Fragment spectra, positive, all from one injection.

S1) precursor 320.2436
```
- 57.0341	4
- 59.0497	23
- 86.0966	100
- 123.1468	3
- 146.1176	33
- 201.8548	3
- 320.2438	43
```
Formula candidates: C16H34NO5+, score 0.53. If C16H34NO5+: fragment formulas: 59.0497 C3H7O+, 57.0341 C3H5O+. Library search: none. Observed at 149 s.

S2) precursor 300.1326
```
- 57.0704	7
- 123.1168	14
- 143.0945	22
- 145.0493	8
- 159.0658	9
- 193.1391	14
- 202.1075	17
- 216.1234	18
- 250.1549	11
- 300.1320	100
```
By mass alone: 123.1168 C9H15+. No formula scored well. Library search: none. Observed at 155 s.

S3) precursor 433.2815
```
- 98.0602	76 C5H8NO+
- 124.0761	10 C7H10NO+
- 167.0706	7 C9H11O3+
- 178.1226	28 C11H16NO+
- 181.0499	23 C9H9O4+
- 221.0811	13 C12H13O4+
- 263.1763	30 C15H23N2O2+
- 348.2275	30 C19H30N3O3+ (C4H7NO lost)
- 403.1397	8
- 433.2817	100 C23H37N4O4+ precursor
```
[M+H]+ of C23H36N4O4; best candidate, uncertain: O=C1CCCN1CCC(CC(CCN1CCCC1=O)N1CCCC1=O)N1CCCC1=O. Estimated probability 0.67. Observed at 166 s.
Structure candidates for C23H36N4O4 [M+H]+, most likely first: O=C1CCCN1CCC(CC(CCN1CCCC1=O)N1CCCC1=O)N1CCCC1=O, p=0.67; other, p=0.33

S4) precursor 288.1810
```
- 55.0184	18 C3H3O+
- 57.9231	5
- 58.0657	100 C3H8N+
- 70.0656	4 C4H8N+
- 101.8675	5
- 113.0600	38 C6H9O2+
- 118.0863	56 C5H12NO2+
- 142.8223	4
- 143.1749	5
- 288.1797	46 C14H26NO5+ precursor
```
Tentative composition C14H26NO5+. Estimated probability 0.68. Observed at 167 s.

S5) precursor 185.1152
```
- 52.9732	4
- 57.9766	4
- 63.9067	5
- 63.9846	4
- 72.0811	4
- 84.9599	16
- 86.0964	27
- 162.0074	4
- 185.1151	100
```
No formula scored well. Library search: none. Observed at 178 s.

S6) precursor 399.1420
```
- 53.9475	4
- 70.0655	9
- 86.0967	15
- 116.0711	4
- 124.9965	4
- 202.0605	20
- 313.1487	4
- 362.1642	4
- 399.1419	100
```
By mass alone: 116.0711 C5H10NO2+, 86.0967 C5H12N+, 70.0655 C4H8N+. No formula scored well. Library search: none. Observed at 180 s.

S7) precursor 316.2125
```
- 55.0184	9 C3H3O+
- 86.0967	100 C5H12N+
- 113.0595	15 C6H9O2+
- 146.1176	32 C7H16NO2+
- 316.2126	29 C16H30NO5+ precursor
```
Ion C16H30NO5+, likely [M+H]+ of C16H29NO5; structure open. This scan alone may not settle the call. Estimated probability 0.80. Observed at 182 s.
Structure candidates for C16H29NO5 [M+H]+, most likely first: CC(C)CC(NC(=O)CCCCCCCCC(=O)O)C(=O)O (in silico), p=0.08; CCC(C)C(NC(=O)CCCCCCCCC(=O)O)C(=O)O (in silico), p=0.04; other, p=0.88

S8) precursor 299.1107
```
- 54.9146	2
- 65.0057	3
- 75.1081	3
- 127.0366	6 C4H8NaO3+
- 195.0631	26 C8H12NaO4+
- 213.0735	45 C8H14NaO5+ (C4H6O2 lost)
- 293.2736	3
- 299.1105	100 C12H20NaO7+ precursor
```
Likely 3R-[3R-(3R-Hydroxybutyryloxy)-butyryloxy)buteric acid, CC(O)CC(=O)OC(C)CC(=O)OC(C)CC(=O)O (C12H20O7, [M+Na]+). Estimated probability 0.71. Observed at 186 s.
Structure candidates for C12H20O7 [M+Na]+, most likely first: 3R-[3R-(3R-Hydroxybutyryloxy)-butyryloxy)buteric acid, CC(O)CC(=O)OC(C)CC(=O)OC(C)CC(=O)O, p=0.71; other, p=0.29

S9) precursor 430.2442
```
- 81.0702	9 C6H9+
- 84.0811	7 C5H10N+ tetrahydropyridinium (piperidine type)
- 99.0442	5 C5H7O2+
- 102.0914	8 C5H12NO+
- 115.0391	13 C5H7O3+ (*C(=O)CCC(=O)OC)
- 123.1170	30 C9H15+
- 159.0654	29 C7H11O4+ (*CCOC(=O)CCC(=O)OC)
- 176.0915	5 C7H14NO4+
- 216.1234	100 C10H18NO4+
- 430.2437	23 C21H36NO8+ precursor
```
Likely COC(=O)CCC(=O)OCCN1C(C)(C)CC(OC(=O)CCC(=O)OC)CC1(C)C (C21H35NO8, [M+H]+). Class: Carboxylic acids and derivatives. Estimated probability 0.78. Observed at 187 s.
Structure candidates for C21H35NO8 [M+H]+, most likely first: COC(=O)CCC(=O)OCCN1C(C)(C)CC(OC(=O)CCC(=O)OC)CC1(C)C, p=0.78; other, p=0.22

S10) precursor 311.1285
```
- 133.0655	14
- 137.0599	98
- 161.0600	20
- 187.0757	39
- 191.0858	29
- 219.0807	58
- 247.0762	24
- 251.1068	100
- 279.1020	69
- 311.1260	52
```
Precursor loses CH4O to 279.1020, C2H4O2 to 251.1068. Formula candidates: C19H19O4+, score 0.75. If C19H19O4+: main product ions: 279.1020 C18H15O3+, 251.1068 C17H15O2+, 247.0762 C17H11O2+, 219.0807 C16H11O+, 191.0858 C15H11+, 187.0757 C12H11O2+, 161.0600 C10H9O2+, 137.0599 C8H9O2+, 133.0655 C9H9O+. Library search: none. Observed at 192 s.

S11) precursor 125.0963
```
- 55.0184	14 C3H3O+ (C5H10 lost)
- 55.0548	85 C4H7+ (C4H6O lost)
- 67.0546	14 C5H7+ (C3H6O lost)
- 69.0703	24 C5H9+ (C3H4O lost)
- 79.0545	24 C6H7+ (C2H6O lost)
- 81.0701	40 C6H9+ (C2H4O lost)
- 83.0495	10 C5H7O+ (C3H6 lost)
- 97.1014	44 C7H13+ (CO lost)
- 107.0857	21 C8H11+ (H2O lost)
- 125.0964	100 C8H13O+ precursor
```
Ion C8H13O+, likely [M+H]+ of C8H12O; structure open. Estimated probability 0.78. Observed at 196 s.

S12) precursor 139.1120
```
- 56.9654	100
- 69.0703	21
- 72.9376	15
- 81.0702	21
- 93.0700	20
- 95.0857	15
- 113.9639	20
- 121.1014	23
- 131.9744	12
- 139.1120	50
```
Ion formula C9H15O+; adduct and structure open. Some main peaks are unassigned, so the spectrum may be mixed. Observed at 201 s.

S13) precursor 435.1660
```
- 65.9583	6
- 107.0492	16 C7H7O+
- 167.0701	62 C9H11O3+
- 181.0495	100 C9H9O4+
- 195.0660	8 C10H11O4+
- 221.0806	8 C12H13O4+
- 233.0807	71 C13H13O4+
- 417.1550	28 C22H25O8+ (H2O lost)
```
[M+H]+ of C22H26O9; best candidate, uncertain: Ciwujiatone, COc1cc(C(=O)C2COC(c3cc(OC)c(O)c(OC)c3)C2CO)cc(OC)c1O. Class: Furanoid lignans. Estimated probability 0.64. Observed at 208 s.
Structure candidates for C22H26O9 [M+H]+, most likely first: Ciwujiatone, COc1cc(C(=O)C2COC(c3cc(OC)c(O)c(OC)c3)C2CO)cc(OC)c1O, p=0.64; other, p=0.36

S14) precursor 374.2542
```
- 55.0183	10 C3H3O+
- 64.0710	3
- 86.0965	100 C5H12N+
- 113.0600	28 C6H9O2+
- 146.1178	38 C7H16NO2+
- 151.8506	4
- 374.2531	33 C19H36NO6+ precursor
```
Ion C19H36NO6+, likely [M+H]+ of C19H35NO6; structure open. This scan alone may not settle the call. Estimated probability 0.87. Observed at 219 s.

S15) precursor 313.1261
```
- 127.0365	3 C4H8NaO3+
- 151.0389	1
- 209.0580	1
- 209.0785	39 C9H14NaO4+
- 213.0734	22 C8H14NaO5+
- 313.1259	100 C13H22NaO7+ precursor
```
[M+Na]+ of C13H22O7; best candidate, uncertain: COC(=O)CC(C)OC(=O)CC(C)OC(=O)CC(C)O. Estimated probability 0.61. Observed at 224 s.
Structure candidates for C13H22O7 [M+Na]+, most likely first: COC(=O)CC(C)OC(=O)CC(C)OC(=O)CC(C)O, p=0.61; other, p=0.39

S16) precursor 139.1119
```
- 56.9653	100
- 69.0703	26 C5H9+ (C4H6O lost)
- 72.9375	12
- 81.0700	23 C6H9+ (C3H6O lost)
- 93.0700	28 C7H9+ (C2H6O lost)
- 95.0856	29 C7H11+ (C2H4O lost)
- 97.0651	11 C6H9O+ (C3H6 lost)
- 113.9637	16
- 121.1012	29 C9H13+ (H2O lost)
- 139.1118	61 C9H15O+ precursor
```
Ion formula C9H15O+; adduct and structure open. Estimated probability 1.00. Observed at 224 s.
Structure candidates, most likely first: Trans,cis-2,6-Nonadienal, CCC=CCCC=CC=O as [M+H]+, p=0.10; 4-Hydroxynonenal, CCCCCC(O)C=CC=O as [M+H-H2O]+, p=0.05; 2-prop-2-enylcyclohexan-1-one, C=CCC1CCCCC1=O as [M+H]+, p=0.03; other, p=0.82

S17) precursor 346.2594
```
- 54.9564	3
- 60.0449	100 C2H6NO+
- 142.1227	11 C8H16NO+
- 160.1329	13 C8H18NO2+
- 196.1332	8
- 211.1332	11
- 317.6814	4
- 346.2592	19 C18H36NO5+ precursor
```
Ion C18H36NO5+, likely [M+H]+ of C18H35NO5; structure open. This scan alone may not settle the call. Estimated probability 0.83. Observed at 227 s.
Structure candidates for C18H35NO5 [M+H]+, most likely first: Broussonetine D, O=C(CCCCO)CCCCCCCCC1NC(CO)C(O)C1O, p=0.06; Broussonetine C, O=C(CCCO)CCCCCCCCCC1NC(CO)C(O)C1O, p=0.05; other, p=0.89

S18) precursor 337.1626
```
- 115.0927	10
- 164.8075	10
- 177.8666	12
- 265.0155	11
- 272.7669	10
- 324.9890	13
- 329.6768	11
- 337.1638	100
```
Tentative composition C16H26NaO6+. This scan alone may not settle the call. Observed at 237 s.

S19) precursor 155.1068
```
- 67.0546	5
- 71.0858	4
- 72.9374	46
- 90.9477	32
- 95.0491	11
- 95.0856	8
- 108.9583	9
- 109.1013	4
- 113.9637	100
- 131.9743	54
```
Ion C9H15O2+, likely [M+H]+ of C9H14O2; structure open. Some main peaks are unassigned, so the spectrum may be mixed. Observed at 238 s.

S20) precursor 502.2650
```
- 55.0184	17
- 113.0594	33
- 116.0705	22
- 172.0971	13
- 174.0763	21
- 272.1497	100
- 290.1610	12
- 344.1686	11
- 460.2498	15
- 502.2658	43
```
Formula candidates: C24H40NO10+, score 0.73. If C24H40NO10+: assigned ions: 290.1610 C13H24NO6+, 272.1497 C13H22NO5+, 174.0763 C7H12NO4+, 172.0971 C8H14NO3+, 113.0594 C6H9O2+, 55.0184 C3H3O+. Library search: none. Observed at 243 s.

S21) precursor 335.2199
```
- 169.7896	4
- 178.0422	4
- 214.2046	4
- 263.8154	4
- 277.1780	18 C15H26NaO3+ (C3H6O lost)
- 317.2096	12 C18H30NaO3+ (H2O lost)
- 335.2195	100 C18H32NaO4+ precursor
```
Tentative composition C18H32NaO4+. Estimated probability 0.73. Observed at 247 s.

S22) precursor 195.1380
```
- 67.0546	37 C5H7+
- 81.0702	82 C6H9+
- 93.0700	69 C7H9+
- 107.0856	39 C8H11+ (C4H8O2 lost)
- 133.1013	32 C10H13+ (C2H6O2 lost)
- 135.0443	43
- 135.1170	67 C10H15+ (C2H4O2 lost)
- 136.0476	100
- 177.1271	39 C12H17O+ (H2O lost)
- 195.1382	72 C12H19O2+ precursor
```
Ion formula C12H19O2+; adduct and structure open. Estimated probability 1.00. Observed at 253 s.

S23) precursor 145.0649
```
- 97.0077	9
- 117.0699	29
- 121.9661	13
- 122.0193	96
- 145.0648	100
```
Ion formula C10H9O+; adduct and structure open. This ion alone may not settle the call. Observed at 261 s.

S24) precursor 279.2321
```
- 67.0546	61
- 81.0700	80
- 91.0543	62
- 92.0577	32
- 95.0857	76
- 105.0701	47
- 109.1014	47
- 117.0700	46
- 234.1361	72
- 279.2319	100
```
By mass alone: 109.1014 C8H13+, 105.0701 C8H9+, 95.0857 C7H11+, 91.0543 C7H7+, 81.0700 C6H9+, 67.0546 C5H7+. No formula scored well. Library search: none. Observed at 263 s.

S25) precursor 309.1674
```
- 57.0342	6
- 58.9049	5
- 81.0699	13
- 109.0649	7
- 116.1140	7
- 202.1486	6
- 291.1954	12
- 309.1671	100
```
Ion formula C15H26NaO5+; adduct and structure open. This ion alone may not settle the call. Observed at 264 s.

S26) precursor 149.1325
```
- 67.0546	15 C5H7+ (C6H10 lost)
- 69.0702	8 C5H9+ (C6H8 lost)
- 79.0545	15 C6H7+ (C5H10 lost)
- 81.0701	44 C6H9+ (C5H8 lost)
- 93.0700	43 C7H9+ (C4H8 lost)
- 95.0856	5 C7H11+ (C4H6 lost)
- 105.0335	53
- 107.0855	42 C8H11+ (C3H6 lost)
- 121.1012	17 C9H13+ (C2H4 lost)
- 149.1326	100 C11H17+ precursor
```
Ion formula C11H17+; adduct and structure open. Estimated probability 1.00. Observed at 264 s.

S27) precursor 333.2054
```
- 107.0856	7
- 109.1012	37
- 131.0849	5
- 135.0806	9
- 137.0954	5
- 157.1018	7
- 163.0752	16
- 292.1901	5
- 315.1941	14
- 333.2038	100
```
Precursor loses H2O to 315.1941. By mass alone: 157.1018 C12H13+, 135.0806 C9H11O+, 109.1012 C8H13+, 107.0856 C8H11+. No formula scored well. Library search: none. Observed at 272 s.

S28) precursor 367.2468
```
- 71.0861	8 C5H11+
- 79.0544	8 C6H7+
- 81.0702	8 C6H9+
- 125.0962	6 C8H13O+
- 133.1021	6 C10H13+
- 159.1172	7 C12H15+
- 275.2010	10 C18H27O2+ (C3H8O3 lost)
- 293.2111	24 C18H29O3+ (C3H6O2 lost)
- 329.1591	6
- 367.2462	100 C21H35O5+ precursor
```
Tentative composition C21H35O5+. This scan alone may not settle the call. Estimated probability 0.84. Observed at 274 s.

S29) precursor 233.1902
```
- 93.0698	23 C7H9+
- 107.0854	17 C8H11+
- 121.1012	15 C9H13+
- 133.0650	15 C9H9O+
- 135.1166	17 C10H15+ (C6H10O lost)
- 149.0599	50
- 163.1123	37 C11H15O+ (C5H10 lost)
- 205.1221	40
- 215.1799	20 C16H23+ (H2O lost)
- 233.1901	100 C16H25O+ precursor
```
Ion formula C16H25O+; adduct and structure open. Estimated probability 1.00. Observed at 275 s.

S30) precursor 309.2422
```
- 67.0546	57 C5H7+
- 69.0702	33 C5H9+
- 79.0544	23 C6H7+
- 81.0700	100 C6H9+
- 95.0856	58 C7H11+
- 109.0650	35 C7H9O+
- 109.1012	31 C8H13+
- 111.0441	28 C6H7O2+
- 291.1957	25
- 309.2427	79 C19H33O3+ precursor
```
A weak lead: MG 16:2, C19H34O4, [M+H-H2O]+. Estimated probability 0.56. Observed at 276 s.

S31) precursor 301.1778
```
- 95.0854	9 C7H11+
- 243.1358	97 C14H20NaO2+ (C3H6O lost)
- 295.3066	6
- 301.1777	100 C17H26NaO3+ precursor
```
Tentative composition C17H26NaO3+. Estimated probability 0.90. Observed at 280 s.

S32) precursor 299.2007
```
- 131.0856	12 C10H11+
- 143.0856	13 C11H11+
- 157.1016	13 C12H13+
- 169.1014	17 C13H13+
- 171.1171	20 C13H15+
- 197.1322	11 C15H17+
- 239.1795	11 C18H23+ (C2H4O2 lost)
- 263.1790	15 C20H23+ (2 H2O lost)
- 281.1891	24
- 299.1999	100 C20H27O2+ precursor
```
Ion formula C20H27O2+; adduct and structure open. Estimated probability 1.00. Observed at 283 s.

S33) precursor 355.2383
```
- 86.0603	49 C4H8NO+
- 98.0602	25 C5H8NO+
- 98.0965	19 C6H12N+
- 112.0757	15 C6H10NO+
- 119.0856	18 C9H11+
- 157.1012	17 C12H13+
- 183.1492	25 C10H19N2O+
- 185.1328	64 C14H17+
- 270.1855	100 C18H24NO+ (C4H7NO lost)
- 355.2381	75 C22H31N2O2+ precursor
```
Tentative composition C22H31N2O2+. Estimated probability 0.82. Observed at 288 s.

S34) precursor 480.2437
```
- 58.0656	21
- 69.0339	100 C4H5O+
- 87.0443	12 C4H7O2+
- 95.0855	7 C7H11+
- 101.0597	7 C5H9O2+
- 155.0702	35 C8H11O3+
- 173.0803	8 C8H13O4+
- 291.1435	7 C13H23O7+
- 325.2365	9
- 339.2505	6
```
Ion formula C21H38NO11+; adduct and structure open. This scan alone may not settle the call. Estimated probability 0.92. Observed at 292 s.

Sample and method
Source given for the study: environmental samples
Mass spectrometer: Q Exactive
This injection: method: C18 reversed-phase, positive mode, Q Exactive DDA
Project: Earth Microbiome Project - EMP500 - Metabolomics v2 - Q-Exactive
